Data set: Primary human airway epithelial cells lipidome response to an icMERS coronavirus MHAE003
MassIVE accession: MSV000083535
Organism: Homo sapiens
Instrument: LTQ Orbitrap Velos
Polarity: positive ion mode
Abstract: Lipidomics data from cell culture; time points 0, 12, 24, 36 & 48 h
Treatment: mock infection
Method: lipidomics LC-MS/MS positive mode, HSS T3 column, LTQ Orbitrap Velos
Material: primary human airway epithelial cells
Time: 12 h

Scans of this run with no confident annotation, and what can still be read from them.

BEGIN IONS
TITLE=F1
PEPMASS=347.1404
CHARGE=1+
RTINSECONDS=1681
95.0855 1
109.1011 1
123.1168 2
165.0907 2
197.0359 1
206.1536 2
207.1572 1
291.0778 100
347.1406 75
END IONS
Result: Best ion formula, uncertain: C19H24O4P+. May be an in-source fragment.
Peak assignments: 291.0778 C15H16O4P+; 347.1406 C19H24O4P+ precursor

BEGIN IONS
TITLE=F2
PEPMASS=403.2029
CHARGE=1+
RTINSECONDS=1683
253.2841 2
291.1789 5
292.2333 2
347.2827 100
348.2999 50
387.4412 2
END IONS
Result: Best ion formula, uncertain: C23H32O4P+. This scan alone may not settle the call.

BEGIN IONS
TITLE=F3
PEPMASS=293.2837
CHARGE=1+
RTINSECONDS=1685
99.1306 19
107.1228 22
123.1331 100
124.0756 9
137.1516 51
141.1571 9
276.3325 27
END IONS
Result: The ion is C20H37O+. This scan alone may not settle the call. Some main peaks are unassigned, so the spectrum may be mixed.

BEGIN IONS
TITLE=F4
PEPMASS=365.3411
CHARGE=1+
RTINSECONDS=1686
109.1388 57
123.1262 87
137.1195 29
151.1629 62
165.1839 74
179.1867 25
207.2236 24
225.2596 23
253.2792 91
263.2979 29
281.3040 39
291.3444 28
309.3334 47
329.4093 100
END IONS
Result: The ion is C24H45O2+. This scan alone may not settle the call. Some main peaks are unassigned, so the spectrum may be mixed.

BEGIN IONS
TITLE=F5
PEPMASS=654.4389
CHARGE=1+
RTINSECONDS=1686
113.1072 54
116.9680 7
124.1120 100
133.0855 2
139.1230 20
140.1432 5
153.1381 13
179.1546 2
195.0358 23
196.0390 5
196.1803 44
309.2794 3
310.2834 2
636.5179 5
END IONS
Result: Fragments with one fitting formula: 153.1381 C9H17N2+, 140.1432 C9H18N+, 139.1230 C8H15N2+, 124.1120 C8H14N+, 113.1072 C6H13N2+.

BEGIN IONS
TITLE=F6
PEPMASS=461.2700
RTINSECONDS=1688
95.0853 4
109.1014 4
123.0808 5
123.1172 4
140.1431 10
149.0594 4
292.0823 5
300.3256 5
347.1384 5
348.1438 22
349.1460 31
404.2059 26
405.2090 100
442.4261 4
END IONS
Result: Neutral losses: C4H8 to 405.2090. Fragments with one fitting formula: 140.1431 C9H18N+.

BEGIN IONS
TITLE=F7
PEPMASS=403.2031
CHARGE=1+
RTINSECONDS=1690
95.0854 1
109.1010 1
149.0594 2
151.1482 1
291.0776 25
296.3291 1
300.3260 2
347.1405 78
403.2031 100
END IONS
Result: Best ion formula, uncertain: C23H32O4P+.
Chance of each structure for C23H31O4P [M+H]+: 0.46 Cc1cc2c(c(C(C)(C)C)c1)OP(=O)(O)Oc1c(cc(C)cc1C(C)(C)C)C2; 0.54 other
Peak assignments: 291.0776 C15H16O4P+; 347.1405 C19H24O4P+; 403.2031 C23H32O4P+ precursor

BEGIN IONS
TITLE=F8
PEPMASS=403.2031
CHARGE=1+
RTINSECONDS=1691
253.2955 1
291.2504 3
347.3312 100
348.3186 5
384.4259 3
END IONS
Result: Best ion formula, uncertain: C23H32O4P+. This scan alone may not settle the call. Some main peaks are unassigned, so the spectrum may be mixed.

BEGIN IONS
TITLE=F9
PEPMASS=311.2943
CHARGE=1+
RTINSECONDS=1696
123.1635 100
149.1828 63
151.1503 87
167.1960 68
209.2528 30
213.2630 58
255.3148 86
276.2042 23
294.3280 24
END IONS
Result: C20H39O2+; most likely C20H38O2 as [M+H]+. No structure assigned. Some main peaks are unassigned, so the spectrum may be mixed.

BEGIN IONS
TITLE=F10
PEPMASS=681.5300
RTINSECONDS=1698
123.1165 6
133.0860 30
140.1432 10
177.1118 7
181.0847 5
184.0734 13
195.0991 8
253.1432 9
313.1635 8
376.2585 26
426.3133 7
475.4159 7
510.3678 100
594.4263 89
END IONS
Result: Fragments with one fitting formula: 140.1432 C9H18N+, 123.1165 C9H15+.

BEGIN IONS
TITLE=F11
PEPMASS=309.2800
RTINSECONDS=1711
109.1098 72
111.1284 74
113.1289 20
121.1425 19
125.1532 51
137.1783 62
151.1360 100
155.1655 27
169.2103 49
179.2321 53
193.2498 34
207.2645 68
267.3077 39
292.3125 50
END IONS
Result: The ion is C20H37O2+. This scan alone may not settle the call. Some main peaks are unassigned, so the spectrum may be mixed.

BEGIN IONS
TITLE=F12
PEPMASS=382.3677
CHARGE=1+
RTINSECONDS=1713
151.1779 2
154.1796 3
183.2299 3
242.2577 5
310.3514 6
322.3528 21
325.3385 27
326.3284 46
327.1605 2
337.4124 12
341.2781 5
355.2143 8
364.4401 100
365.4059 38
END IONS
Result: Best ion formula, uncertain: C24H48NO2+. This scan alone may not settle the call. Some main peaks are unassigned, so the spectrum may be mixed.

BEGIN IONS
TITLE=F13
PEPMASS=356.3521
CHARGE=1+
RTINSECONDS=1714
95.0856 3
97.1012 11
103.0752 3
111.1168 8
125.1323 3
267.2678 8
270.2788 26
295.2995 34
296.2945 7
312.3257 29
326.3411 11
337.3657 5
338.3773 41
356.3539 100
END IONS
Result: Best ion formula, uncertain: C22H46NO2+.
Chance of each structure: 0.30 Phytyl acetate, CC(=O)OCC=C(C)CCCC(C)CCCC(C)CCCC(C)C as [M+NH4]+; 0.10 N-(1-hydroxyethyl)-3,7,11,15-tetramethylhexadecanamide, CC(C)CCCC(C)CCCC(C)CCCC(C)CC(=O)NC(C)O as [M+H]+; 0.60 other
Peak assignments: 95.0856 C7H11+; 97.1012 C7H13+; 103.0752 C5H11O2+; 111.1168 C8H15+; 125.1323 C9H17+; 267.2678 C18H35O+; 270.2788 C17H36NO+; 295.2995 C20H39O+; 296.2945 C19H38NO+; 312.3257 C20H42NO+; 326.3411 C21H44NO+; 356.3539 C22H46NO2+ precursor

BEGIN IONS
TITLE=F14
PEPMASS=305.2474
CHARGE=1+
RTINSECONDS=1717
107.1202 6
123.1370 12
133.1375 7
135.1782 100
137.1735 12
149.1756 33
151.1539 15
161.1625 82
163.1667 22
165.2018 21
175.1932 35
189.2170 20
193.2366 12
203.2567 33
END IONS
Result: The ion is C20H33O2+. This scan alone may not settle the call. Some main peaks are unassigned, so the spectrum may be mixed.

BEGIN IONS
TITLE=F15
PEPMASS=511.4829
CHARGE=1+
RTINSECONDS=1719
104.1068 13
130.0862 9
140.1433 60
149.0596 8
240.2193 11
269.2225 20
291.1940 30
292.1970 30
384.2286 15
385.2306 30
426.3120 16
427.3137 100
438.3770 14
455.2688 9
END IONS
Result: Fragments with one fitting formula: 140.1433 C9H18N+, 104.1068 C5H14NO+.

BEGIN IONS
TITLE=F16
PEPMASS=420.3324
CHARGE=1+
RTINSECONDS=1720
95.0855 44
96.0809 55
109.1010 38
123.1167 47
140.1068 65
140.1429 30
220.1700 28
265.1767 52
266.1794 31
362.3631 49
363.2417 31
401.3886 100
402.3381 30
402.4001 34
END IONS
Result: Best ion formula, uncertain: C22H46NO6+. This scan alone may not settle the call.

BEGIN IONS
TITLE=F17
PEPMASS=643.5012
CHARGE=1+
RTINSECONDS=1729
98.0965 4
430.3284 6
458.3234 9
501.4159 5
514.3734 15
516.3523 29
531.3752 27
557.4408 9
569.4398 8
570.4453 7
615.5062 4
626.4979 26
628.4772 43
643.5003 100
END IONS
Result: Reads as inorganic or metal-containing ion. This scan alone may not settle the call.

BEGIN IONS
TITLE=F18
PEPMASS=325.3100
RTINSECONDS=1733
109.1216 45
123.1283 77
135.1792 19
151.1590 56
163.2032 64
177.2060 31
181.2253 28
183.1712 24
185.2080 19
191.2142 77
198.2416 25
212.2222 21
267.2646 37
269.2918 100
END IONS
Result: Best ion formula, uncertain: C21H41O2+. This scan alone may not settle the call. Some main peaks are unassigned, so the spectrum may be mixed.

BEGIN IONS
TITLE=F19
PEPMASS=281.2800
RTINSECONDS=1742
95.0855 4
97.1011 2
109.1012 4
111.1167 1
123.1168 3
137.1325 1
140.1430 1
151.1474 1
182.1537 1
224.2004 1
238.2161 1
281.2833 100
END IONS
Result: Unknown.

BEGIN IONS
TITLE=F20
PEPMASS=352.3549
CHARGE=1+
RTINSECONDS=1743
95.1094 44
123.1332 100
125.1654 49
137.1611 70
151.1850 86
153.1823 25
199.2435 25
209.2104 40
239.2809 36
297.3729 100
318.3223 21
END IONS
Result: The ion is C23H46NO+. This scan alone may not settle the call. Some main peaks are unassigned, so the spectrum may be mixed.

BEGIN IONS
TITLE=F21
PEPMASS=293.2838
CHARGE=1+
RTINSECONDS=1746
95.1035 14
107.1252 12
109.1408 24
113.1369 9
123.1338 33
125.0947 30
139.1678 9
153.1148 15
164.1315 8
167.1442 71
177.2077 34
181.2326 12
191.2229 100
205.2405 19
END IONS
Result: The ion is C20H37O+. This scan alone may not settle the call. Some main peaks are unassigned, so the spectrum may be mixed.

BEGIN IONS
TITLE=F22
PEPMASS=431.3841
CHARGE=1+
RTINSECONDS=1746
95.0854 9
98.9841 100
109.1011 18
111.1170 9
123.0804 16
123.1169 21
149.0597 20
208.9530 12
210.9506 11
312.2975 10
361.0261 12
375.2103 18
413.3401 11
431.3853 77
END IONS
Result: Fragments with one fitting formula: 123.1169 C9H15+, 111.1170 C8H15+, 109.1011 C8H13+, 95.0854 C7H11+.

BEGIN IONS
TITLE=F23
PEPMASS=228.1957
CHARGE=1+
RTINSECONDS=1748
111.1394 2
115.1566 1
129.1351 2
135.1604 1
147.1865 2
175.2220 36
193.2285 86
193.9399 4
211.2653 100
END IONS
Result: The ion is C13H26NO2+. Some main peaks are unassigned, so the spectrum may be mixed.

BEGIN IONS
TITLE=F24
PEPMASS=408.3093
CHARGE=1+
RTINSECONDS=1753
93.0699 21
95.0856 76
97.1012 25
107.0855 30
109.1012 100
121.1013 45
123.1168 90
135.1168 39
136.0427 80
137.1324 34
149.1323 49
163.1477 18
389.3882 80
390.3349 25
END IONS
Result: Fragments with one fitting formula: 163.1477 C12H19+, 149.1323 C11H17+, 137.1324 C10H17+, 135.1168 C10H15+, 123.1168 C9H15+, 121.1013 C9H13+, 109.1012 C8H13+, 107.0855 C8H11+, 97.1012 C7H13+, 95.0856 C7H11+, 93.0699 C7H9+.

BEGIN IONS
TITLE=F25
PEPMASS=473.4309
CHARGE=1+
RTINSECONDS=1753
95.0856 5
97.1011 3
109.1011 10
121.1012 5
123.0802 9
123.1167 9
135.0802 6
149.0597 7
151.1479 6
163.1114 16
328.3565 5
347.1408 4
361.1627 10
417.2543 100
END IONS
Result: Fragments with one fitting formula: 151.1479 C11H19+, 123.1167 C9H15+, 109.1011 C8H13+, 95.0856 C7H11+.

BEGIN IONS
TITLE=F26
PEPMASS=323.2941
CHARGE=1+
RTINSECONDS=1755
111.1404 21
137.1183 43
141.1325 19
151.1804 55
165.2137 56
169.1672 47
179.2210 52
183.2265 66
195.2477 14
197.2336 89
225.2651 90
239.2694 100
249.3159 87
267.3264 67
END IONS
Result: The ion is C21H39O2+. This scan alone may not settle the call. Some main peaks are unassigned, so the spectrum may be mixed.

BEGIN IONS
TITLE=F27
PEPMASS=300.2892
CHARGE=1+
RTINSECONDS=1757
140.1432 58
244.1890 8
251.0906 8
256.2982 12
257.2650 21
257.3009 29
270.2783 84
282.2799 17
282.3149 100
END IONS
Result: Best ion formula, uncertain: C18H38NO2+.
Chance of each structure for C18H37NO2 [M+H]+: 0.14 2-[2-hydroxyethyl(tetradec-1-enyl)amino]ethanol, CCCCCCCCCCCCC=CN(CCO)CCO; 0.86 other
Peak assignments: 140.1432 C9H18N+; 256.2982 C17H38N+; 270.2783 C17H36NO+; 282.2799 C18H36NO+

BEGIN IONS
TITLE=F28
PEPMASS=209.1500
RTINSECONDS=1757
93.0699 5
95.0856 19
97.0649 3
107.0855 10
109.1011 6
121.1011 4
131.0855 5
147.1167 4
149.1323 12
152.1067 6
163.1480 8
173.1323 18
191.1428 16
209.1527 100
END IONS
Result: No annotation.

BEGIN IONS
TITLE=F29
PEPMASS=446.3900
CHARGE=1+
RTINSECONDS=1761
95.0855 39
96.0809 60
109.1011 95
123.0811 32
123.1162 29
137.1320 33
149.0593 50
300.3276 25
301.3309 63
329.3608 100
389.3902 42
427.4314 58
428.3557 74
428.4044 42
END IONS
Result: Fragments with one fitting formula: 137.1320 C10H17+, 123.1162 C9H15+, 123.0811 C8H11O+, 109.1011 C8H13+, 96.0809 C6H10N+, 95.0855 C7H11+.
